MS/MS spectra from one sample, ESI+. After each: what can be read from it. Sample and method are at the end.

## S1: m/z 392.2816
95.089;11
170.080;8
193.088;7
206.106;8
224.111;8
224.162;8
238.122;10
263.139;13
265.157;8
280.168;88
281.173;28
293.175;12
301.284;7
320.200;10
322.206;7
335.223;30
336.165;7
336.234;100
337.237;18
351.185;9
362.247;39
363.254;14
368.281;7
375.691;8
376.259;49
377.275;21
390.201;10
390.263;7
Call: Ranked ion formulas (unconfirmed): C23H38NO4+ (score 0.59, explains 71%). If C23H38NO4+: peaks explained: 363.254 C22H35O4+, 335.223 C20H31O4+, 293.175 C17H25O4+, 224.162 C13H22NO2+, 170.080 C8H12NO3+. Retention 12.6 min.

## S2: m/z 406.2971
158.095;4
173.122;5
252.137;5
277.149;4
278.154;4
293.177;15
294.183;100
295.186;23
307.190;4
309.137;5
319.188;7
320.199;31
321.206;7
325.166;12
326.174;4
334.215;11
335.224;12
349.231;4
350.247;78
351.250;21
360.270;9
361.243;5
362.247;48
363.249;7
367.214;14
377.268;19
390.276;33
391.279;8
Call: Ranked ion formulas (unconfirmed): C24H40NO4+ (score 0.54, explains 78%). If C24H40NO4+: main product ions: 377.268 C23H37O4+, 335.224 C20H31O4+, 319.188 C19H27O4+, 307.190 C18H27O4+, 293.177 C17H25O4+, 158.095 C11H12N+. Retention 12.7 min.

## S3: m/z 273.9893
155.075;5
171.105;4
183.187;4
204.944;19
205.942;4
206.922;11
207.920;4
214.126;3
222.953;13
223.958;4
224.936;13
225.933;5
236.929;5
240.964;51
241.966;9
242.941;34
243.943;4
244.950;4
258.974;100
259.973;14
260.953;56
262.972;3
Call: Likely inorganic or metal-containing ion. Retention 7.8 min.

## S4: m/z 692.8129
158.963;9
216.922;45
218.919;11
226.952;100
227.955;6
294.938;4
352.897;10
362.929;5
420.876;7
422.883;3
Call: Likely inorganic or metal-containing ion. Retention 20.3 min.

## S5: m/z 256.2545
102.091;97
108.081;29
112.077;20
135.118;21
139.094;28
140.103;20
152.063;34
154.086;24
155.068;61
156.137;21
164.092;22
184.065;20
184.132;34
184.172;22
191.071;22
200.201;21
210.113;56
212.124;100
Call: Unknown. Retention 12.6 min.

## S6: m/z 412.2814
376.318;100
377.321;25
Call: Tentative composition C24H39NNaO3+. This ion alone may not settle the call. Some main peaks are unassigned, so the spectrum may be mixed. Retention 12.3 min.

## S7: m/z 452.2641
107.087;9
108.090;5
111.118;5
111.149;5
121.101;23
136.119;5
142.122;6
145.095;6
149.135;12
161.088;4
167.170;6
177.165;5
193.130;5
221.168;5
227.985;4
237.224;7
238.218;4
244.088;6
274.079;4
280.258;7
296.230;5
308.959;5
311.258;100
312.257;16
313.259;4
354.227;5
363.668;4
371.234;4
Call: Fragments with one fitting formula: 111.118 C8H15+, 107.087 C8H11+. Retention 10.8 min.

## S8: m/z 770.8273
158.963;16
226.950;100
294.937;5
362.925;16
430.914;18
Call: Likely salt cluster ion: C8H13O23S2Na10+. Retention 20.3 min.

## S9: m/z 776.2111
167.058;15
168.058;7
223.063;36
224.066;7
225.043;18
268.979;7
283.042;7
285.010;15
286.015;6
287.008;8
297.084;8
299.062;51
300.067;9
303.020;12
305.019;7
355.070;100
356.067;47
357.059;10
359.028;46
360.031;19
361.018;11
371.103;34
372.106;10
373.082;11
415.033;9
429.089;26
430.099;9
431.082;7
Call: Likely siloxane background ion. Retention 12.6 min.

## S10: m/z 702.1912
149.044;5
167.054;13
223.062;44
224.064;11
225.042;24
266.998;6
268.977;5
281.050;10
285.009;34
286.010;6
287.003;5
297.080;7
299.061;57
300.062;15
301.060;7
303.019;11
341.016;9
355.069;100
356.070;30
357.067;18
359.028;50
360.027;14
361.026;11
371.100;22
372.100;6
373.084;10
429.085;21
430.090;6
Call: Likely siloxane background ion. Retention 12.9 min.

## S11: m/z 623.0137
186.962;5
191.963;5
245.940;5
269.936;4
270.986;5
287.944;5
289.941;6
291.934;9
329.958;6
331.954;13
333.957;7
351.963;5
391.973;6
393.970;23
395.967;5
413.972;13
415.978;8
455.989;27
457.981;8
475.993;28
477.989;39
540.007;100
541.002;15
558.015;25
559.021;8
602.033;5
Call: Likely inorganic or metal-containing ion. Retention 14.3 min.

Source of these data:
Source given for the study: Colostethus panamansis
Instrument: maXis
Study design: Bacterial isolates cultured from the skin of Panamanian rocket frogs were extracted and profiled by LC-MS/MS to map metabolites onto a 3D frog model. Isolates come from dorsal and ventral body regions of four frogs. Controls include an R2A medium blank and pure compounds.
Medium: R2A broth
Extract: ethyl acetate
Setting: ventral skin
Title: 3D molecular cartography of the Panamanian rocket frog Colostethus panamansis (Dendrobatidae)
Keywords: Colostethus panamansis, 3D molecular cartography, skin-associated bacteria
